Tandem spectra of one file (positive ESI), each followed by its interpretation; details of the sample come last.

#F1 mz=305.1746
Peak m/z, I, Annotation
93.0701, 19, C7H9+
95.0857, 21, C7H11+
115.0756, 24, C6H11O2+
119.0857, 18, C9H11+
125.0600, 35, C7H9O2+
129.0184, 86, C5H5O4+
131.0857, 24, 
143.0858, 22, C11H11+
145.1014, 24, 
147.0807, 20, C10H11O+
157.1015, 41, C12H13+
159.0806, 20, C11H11O+
163.0757, 22, C10H11O2+
171.1172, 22, C13H15+
177.0914, 19, C11H13O2+
183.1169, 23, C14H15+
185.0811, 31, C9H13O4+
185.0970, 20, C13H13O+
185.1328, 42, C14H17+
195.1173, 63, C15H15+
199.1121, 26, C14H15O+
199.1483, 26, C15H19+
209.1333, 40, C16H17+ loss of C2H8O4
213.1278, 51, C15H17O+ loss of C3H8O3
227.1435, 59, C16H19O+ loss of C2H6O3
231.1383, 22, C15H19O2+ loss of C3H6O2
242.1052, 61, 
245.0449, 19, 
245.1534, 43, C16H21O2+ loss of C2H4O2
255.1384, 59, C17H19O2+ loss of CH6O2
263.1644, 39, C16H23O3+ loss of C2H2O
273.0401, 22, 
273.1234, 93, 
273.1499, 33, 
287.1651, 41, C18H23O3+ loss of H2O
305.1758, 100, C18H25O4+ (precursor)
Assignment: Ion formula probably C18H25O4+. Retention time: 5.4 min.

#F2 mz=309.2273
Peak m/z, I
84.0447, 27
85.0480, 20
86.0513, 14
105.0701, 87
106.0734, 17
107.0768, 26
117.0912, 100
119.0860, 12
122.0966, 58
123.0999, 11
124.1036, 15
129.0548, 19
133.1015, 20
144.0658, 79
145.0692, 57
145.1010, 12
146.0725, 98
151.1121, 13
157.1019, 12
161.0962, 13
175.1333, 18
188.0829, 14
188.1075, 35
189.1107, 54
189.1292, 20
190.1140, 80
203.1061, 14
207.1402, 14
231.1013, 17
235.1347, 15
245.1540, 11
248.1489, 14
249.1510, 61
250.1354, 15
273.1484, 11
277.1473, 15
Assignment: Ion formula C15H33O6+; adduct and structure open. A better scan would help confirm this. Much of the strong signal is not assigned to this ion. Retention time: 5.5 min.

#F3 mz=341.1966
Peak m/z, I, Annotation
81.0701, 7, C6H9+
89.0711, 11, 
93.0700, 7, C7H9+
95.0856, 5, C7H11+
105.0700, 9, C8H9+
107.0857, 5, C8H11+
119.0857, 7, C9H11+
131.0857, 11, 
143.0858, 5, C11H11+
147.0806, 12, C10H11O+
151.0757, 6, C9H11O2+
157.1015, 8, C12H13+
159.0807, 9, C11H11O+
159.1171, 6, C12H15+
171.1494, 100, 
177.0912, 10, C11H13O2+
183.1170, 7, C14H15+
185.1328, 7, C14H17+
195.1171, 13, C15H15+
197.1326, 7, C15H17+
199.1119, 5, 
201.1276, 5, 
209.1328, 15, C16H17+
211.1122, 6, C15H15O+
213.1276, 11, C15H17O+
227.1434, 17, C16H19O+
233.1539, 5, C15H21O2+
237.1280, 7, C17H17O+
243.1383, 7, C16H19O2+ loss of C2H10O4
245.1540, 5, C16H21O2+ loss of C2H8O4
255.1383, 16, C17H19O2+ loss of CH10O4
269.1540, 5, C18H21O2+ loss of H8O4
273.1486, 8, C17H21O3+ loss of CH8O3
275.1643, 5, C17H23O3+ loss of CH6O3
287.1641, 11, C18H23O3+ loss of 3 H2O
305.1747, 5, C18H25O4+ loss of 2 H2O
Assignment: Ion C18H29O6+, likely [M+H]+ of C18H28O6; structure open. A better scan would help confirm this. Retention time: 5.6 min.

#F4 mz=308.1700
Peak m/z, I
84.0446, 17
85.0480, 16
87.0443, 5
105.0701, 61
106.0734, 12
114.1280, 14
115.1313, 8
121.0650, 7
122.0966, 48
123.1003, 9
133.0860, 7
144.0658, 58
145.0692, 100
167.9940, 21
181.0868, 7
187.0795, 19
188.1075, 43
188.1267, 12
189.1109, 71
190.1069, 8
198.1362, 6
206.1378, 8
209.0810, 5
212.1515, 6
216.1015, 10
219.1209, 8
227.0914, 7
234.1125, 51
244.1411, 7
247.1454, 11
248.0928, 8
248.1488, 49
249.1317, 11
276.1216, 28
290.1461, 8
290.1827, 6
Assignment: Mass differences fit C2H4O2 to 248.1488. Low-mass fragments fit 144.0658 C6H10NO3+, 133.0860 C6H13O3+, 122.0966 C8H12N+, 121.0650 C8H9O+, 114.1280 C7H16N+, 105.0701 C8H9+, 87.0443 C4H7O2+, 84.0446 C4H6NO+. Often a marker: 84.0446 (glutamate or glutamine fragment); isomers are possible. Retention time: 5.6 min.

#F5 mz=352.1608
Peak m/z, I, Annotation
81.0701, 4, 
87.0443, 33, C4H7O2+
101.0598, 6, C5H9O2+
105.0548, 10, C4H9O3+
109.0646, 4, 
115.0392, 7, C5H7O3+
129.0184, 100, C5H5O4+
129.0548, 7, C6H9O3+
137.0600, 4, 
141.0910, 4, C8H13O2+
145.1013, 3, 
147.0289, 7, C5H7O5+
164.0711, 6, C9H10NO2+
182.0810, 3, 
185.0811, 89, C9H13O4+
201.1122, 3, 
203.0915, 42, C9H15O5+
249.0966, 4, 
274.1093, 4, 
289.1451, 4, 
302.1034, 4, 
317.1284, 6, 
320.1134, 6, 
320.1486, 4, 
334.1672, 5, 
334.2349, 5, 
335.1496, 9, 
Assignment: [M+NH4]+ of C14H22O9; a weak lead is CCCCOC(=O)COC(=O)C(O)(CC(=O)OC)CC(=O)OC or something close to it. Class: Carboxylic acids and derivatives. Retention time: 5.6 min.

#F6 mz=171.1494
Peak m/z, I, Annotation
83.0857, 11, C6H11+ loss of C3H8N2O
89.0710, 70, C3H9N2O+ loss of C6H10
111.0441, 5, 
153.0912, 2, 
171.1493, 100, C9H19N2O+ (precursor)
Assignment: Ion C9H19N2O+, likely [M+H]+ of C9H18N2O; structure open. Retention time: 5.7 min.
Ranked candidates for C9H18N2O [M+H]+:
3-Cyclohexyl-1,1-dimethylurea, CN(C)C(=O)NC1CCCCC1: 0.14
1-Cyclohexyl-3-ethylurea, CCNC(=O)NC1CCCCC1: 0.05
none of these: 0.81

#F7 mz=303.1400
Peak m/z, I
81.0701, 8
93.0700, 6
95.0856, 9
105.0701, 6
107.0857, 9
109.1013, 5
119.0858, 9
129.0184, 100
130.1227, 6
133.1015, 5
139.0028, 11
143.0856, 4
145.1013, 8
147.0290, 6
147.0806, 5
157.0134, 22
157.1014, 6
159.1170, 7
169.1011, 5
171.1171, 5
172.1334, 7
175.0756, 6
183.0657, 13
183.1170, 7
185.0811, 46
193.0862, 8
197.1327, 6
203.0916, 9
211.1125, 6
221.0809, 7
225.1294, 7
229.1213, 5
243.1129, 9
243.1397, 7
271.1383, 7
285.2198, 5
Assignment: Low-mass fragments fit 169.1011 C13H13+, 159.1170 C12H15+, 157.1014 C12H13+, 133.1015 C10H13+, 119.0858 C9H11+, 107.0857 C8H11+, 105.0701 C8H9+, 95.0856 C7H11+, 93.0700 C7H9+, 81.0701 C6H9+. Retention time: 5.8 min.

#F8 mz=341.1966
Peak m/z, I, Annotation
81.0701, 33, C6H9+
93.0700, 16, C7H9+
95.0493, 13, C6H7O+
95.0856, 14, C7H11+
97.0649, 15, C6H9O+
102.0551, 100, 
105.0701, 21, C8H9+
107.0857, 21, C8H11+
109.0649, 16, C7H9O+
119.0857, 21, C9H11+
125.0599, 19, C7H9O2+
131.0856, 19, 
133.1013, 19, C10H13+
143.0858, 19, C11H11+
145.1014, 30, 
147.0805, 12, C10H11O+
147.1169, 14, C11H15+
157.1016, 43, C12H13+
167.0707, 14, C9H11O3+
173.0964, 12, C12H13O+
173.1327, 15, C13H17+
175.1121, 17, C12H15O+
183.1169, 17, C14H15+
185.1326, 40, C14H17+
195.1170, 35, C15H15+
203.1433, 14, C14H19O+
209.1329, 35, C16H17+
213.1277, 39, C15H17O+
227.1434, 29, C16H19O+
231.1383, 28, C15H19O2+
246.1210, 14, 
255.1384, 20, C17H19O2+ loss of CH10O4
273.1481, 14, C17H21O3+ loss of CH8O3
287.1641, 30, C18H23O3+ loss of 3 H2O
295.9916, 17, 
305.1740, 33, 
Assignment: Ion C18H29O6+, likely [M+H]+ of C18H28O6; structure open. Retention time: 5.8 min.

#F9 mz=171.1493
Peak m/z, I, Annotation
83.0857, 11, C6H11+ loss of C3H8N2O
89.0710, 67, C3H9N2O+ loss of C6H10
93.0699, 2, 
95.0855, 2, 
97.0648, 5, C6H9O+ loss of C3H10N2
107.0856, 2, 
111.0441, 3, 
135.1168, 4, 
171.1493, 100, C9H19N2O+ (precursor)
Assignment: Ion C9H19N2O+, likely [M+H]+ of C9H18N2O; structure open. Retention time: 5.9 min.
Ranked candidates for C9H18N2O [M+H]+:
3-Cyclohexyl-1,1-dimethylurea, CN(C)C(=O)NC1CCCCC1: 0.14
1-Cyclohexyl-3-ethylurea, CCNC(=O)NC1CCCCC1: 0.05
none of these: 0.81

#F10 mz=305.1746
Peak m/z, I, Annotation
84.0446, 8, 
95.0856, 7, C7H11+
105.0700, 6, C8H9+
112.0394, 20, 
119.0856, 7, C9H11+
129.0184, 27, C5H5O4+
131.0856, 7, 
135.0805, 9, C9H11O+
140.0166, 29, 
142.0324, 11, 
143.0857, 9, C11H11+
144.0656, 22, 
145.1013, 9, 
156.0658, 9, 
157.1014, 11, C12H13+
168.0116, 8, 
171.1170, 8, C13H15+
185.0809, 10, C9H13O4+
185.1326, 11, C14H17+
188.0198, 7, 
195.1172, 9, C15H15+
199.1485, 7, C15H19+
209.1330, 12, C16H17+ loss of C2H8O4
211.0716, 10, 
213.1277, 13, C15H17O+ loss of C3H8O3
227.1433, 19, C16H19O+ loss of C2H6O3
231.1379, 11, C15H19O2+ loss of C3H6O2
241.1584, 6, C17H21O+ loss of CH2O2 + H2O
245.1530, 9, C16H21O2+ loss of C2H4O2
251.1434, 10, C18H19O+ loss of 3 H2O
255.1381, 21, C17H19O2+ loss of CH6O2
257.0593, 100, 
269.1538, 13, C18H21O2+ loss of 2 H2O
273.1483, 10, C17H21O3+ loss of CH4O
287.1643, 14, C18H23O3+ loss of H2O
305.1751, 24, C18H25O4+ (precursor)
Assignment: Ion formula probably C18H25O4+. A better scan would help confirm this. Retention time: 6.0 min.

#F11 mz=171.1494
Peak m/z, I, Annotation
83.0857, 12, C6H11+ loss of C3H8N2O
89.0711, 70, C3H9N2O+ loss of C6H10
109.1013, 4, C8H13+ loss of CH6N2O
111.0442, 2, 
171.1494, 100, C9H19N2O+ (precursor)
Assignment: Ion C9H19N2O+, likely [M+H]+ of C9H18N2O; structure open. Retention time: 6.0 min.
Ranked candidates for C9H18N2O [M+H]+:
3-Cyclohexyl-1,1-dimethylurea, CN(C)C(=O)NC1CCCCC1: 0.14
1-Cyclohexyl-3-ethylurea, CCNC(=O)NC1CCCCC1: 0.05
none of these: 0.81

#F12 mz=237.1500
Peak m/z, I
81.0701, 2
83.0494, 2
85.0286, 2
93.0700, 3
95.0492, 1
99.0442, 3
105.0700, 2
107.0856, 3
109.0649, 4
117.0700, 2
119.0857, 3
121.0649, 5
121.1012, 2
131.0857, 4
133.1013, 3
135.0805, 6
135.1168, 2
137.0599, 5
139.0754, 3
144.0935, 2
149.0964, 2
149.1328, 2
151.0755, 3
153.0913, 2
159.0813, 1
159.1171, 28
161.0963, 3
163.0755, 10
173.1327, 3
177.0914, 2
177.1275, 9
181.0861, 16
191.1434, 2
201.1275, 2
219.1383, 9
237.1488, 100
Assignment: Mass differences fit H2O to 219.1383, CH2O2 + H2O to 173.1327. Low-mass fragments fit 173.1327 C13H17+, 159.1171 C12H15+, 153.0913 C9H13O2+, 151.0755 C9H11O2+, 149.1328 C11H17+, 149.0964 C10H13O+, 139.0754 C8H11O2+, 137.0599 C8H9O2+, 135.1168 C10H15+, 135.0805 C9H11O+, 133.1013 C10H13+, 121.1012 C9H13+, 121.0649 C8H9O+, 119.0857 C9H11+, 117.0700 C9H9+, 109.0649 C7H9O+, 107.0856 C8H11+, 105.0700 C8H9+, 99.0442 C5H7O2+, 93.0700 C7H9+, 85.0286 C4H5O2+, 83.0494 C5H7O+, 81.0701 C6H9+. Retention time: 6.1 min.

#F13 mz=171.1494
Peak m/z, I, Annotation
83.0858, 13, C6H11+ loss of C3H8N2O
89.0711, 70, C3H9N2O+ loss of C6H10
111.0442, 2, 
171.1494, 100, C9H19N2O+ (precursor)
Assignment: Ion C9H19N2O+, likely [M+H]+ of C9H18N2O; structure open. Retention time: 6.1 min.
Ranked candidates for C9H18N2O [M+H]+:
3-Cyclohexyl-1,1-dimethylurea, CN(C)C(=O)NC1CCCCC1: 0.14
1-Cyclohexyl-3-ethylurea, CCNC(=O)NC1CCCCC1: 0.05
none of these: 0.81

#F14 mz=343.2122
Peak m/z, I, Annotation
81.0701, 41, C6H9+
93.0700, 33, C7H9+
95.0857, 36, C7H11+
97.0649, 33, C6H9O+
105.0701, 43, C8H9+
107.0857, 59, C8H11+
109.0650, 39, C7H9O+
109.1013, 48, C8H13+
119.0856, 42, C9H11+
121.1013, 32, C9H13+
125.0600, 36, C7H9O2+
125.0963, 33, C8H13O+
131.0858, 39, 
145.1014, 50, 
149.0964, 57, C10H13O+
153.0915, 36, C9H13O2+
155.1068, 34, C9H15O2+
159.0808, 39, C11H11O+
159.1171, 42, C12H15+
172.1336, 97, 
173.0964, 46, C12H13O+
173.1179, 54, C9H17O3+
189.1277, 34, 
201.0916, 35, 
201.1642, 36, C15H21+
205.0867, 34, 
219.1020, 42, 
229.1589, 100, C16H21O+
247.0966, 37, 
247.1697, 95, C16H23O2+ loss of C2H8O4
257.1539, 53, C17H21O2+ loss of CH10O4
261.1857, 34, C17H25O2+ loss of CH6O4
265.1068, 87, 
265.1808, 48, C16H25O3+ loss of C2H6O3
275.1641, 36, C17H23O3+ loss of CH8O3
283.1173, 38, 
Assignment: Ion formula probably C18H31O6+. Another ion of the same compound would help confirm this. Retention time: 6.3 min.

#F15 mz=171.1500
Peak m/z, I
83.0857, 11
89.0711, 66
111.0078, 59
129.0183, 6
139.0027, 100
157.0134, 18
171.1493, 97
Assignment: Ion C9H19N2O+, likely [M+H]+ of C9H18N2O; structure open. Much of the strong signal is not assigned to this ion. Retention time: 6.3 min.

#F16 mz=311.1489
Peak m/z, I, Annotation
81.0701, 36, C6H9+
93.0700, 36, C7H9+
95.0856, 27, C7H11+
105.0700, 32, C8H9+
107.0856, 37, C8H11+
109.1013, 45, C8H13+
113.0598, 46, C6H9O2+
119.0857, 37, C9H11+
121.0649, 31, C8H9O+
131.0858, 34, 
133.1012, 27, C10H13+
145.1013, 47, 
149.0599, 30, C9H9O2+
159.0809, 30, C11H11O+
159.1172, 30, C12H15+
169.1015, 32, C13H13+
173.0964, 58, C12H13O+
187.1119, 40, C13H15O+
191.1068, 39, C12H15O2+
201.0912, 68, C13H13O2+
205.1227, 36, C13H17O2+
215.1069, 62, C14H15O2+ loss of C2H8O4
219.0661, 28, 
219.1019, 63, C13H15O3+ loss of C3H8O3
229.1590, 47, 
233.1176, 100, C14H17O3+ loss of C2H6O3
247.1695, 31, 
251.1281, 35, C14H19O4+ loss of C2H4O2
257.1541, 27, 
261.1124, 69, C15H17O4+ loss of CH6O2
265.1438, 28, C15H21O4+ loss of CH2O2
275.1644, 91, 
279.1227, 45, C15H19O5+ loss of CH4O
293.1384, 67, C16H21O5+ loss of H2O
293.1747, 60, 
311.1480, 55, C16H23O6+ (precursor)
Assignment: Ion C16H23O6+, likely [M+H]+ of C16H22O6; structure open. Retention time: 6.4 min.

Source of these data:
Source given for the study: environmental samples
Mass spectrometer: Q Exactive
Setting: coral reef, Moorea
Extract: solid-phase extraction (PPL)
Material: reef seawater dissolved organic matter (PPL extract)
Project: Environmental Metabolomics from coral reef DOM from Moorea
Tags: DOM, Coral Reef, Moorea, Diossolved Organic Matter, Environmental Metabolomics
